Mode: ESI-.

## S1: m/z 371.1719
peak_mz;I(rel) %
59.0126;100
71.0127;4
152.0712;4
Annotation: Candidate ion formulas, none certain: C19H23N4O4- 0.09. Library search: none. Collision energy 27.5.

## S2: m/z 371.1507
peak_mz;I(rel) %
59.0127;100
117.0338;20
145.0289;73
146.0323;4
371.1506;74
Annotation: Fragment formulas: 145.0289 C9H5O2-, 117.0338 C8H5O-. Best ion formula, uncertain: C21H23O6-. Collision energy 27.5.

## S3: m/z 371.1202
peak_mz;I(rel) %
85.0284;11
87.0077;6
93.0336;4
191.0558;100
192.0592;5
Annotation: Candidate ion formulas, none certain: C14H19N4O8- 0.17. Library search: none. Collision energy 27.5.

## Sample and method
Species named by the depositors: Michelia maudiae
MS platform: Q Exactive
Title: Reference metabolome of Michelia maudiae, several tissues, redundant spectra removed
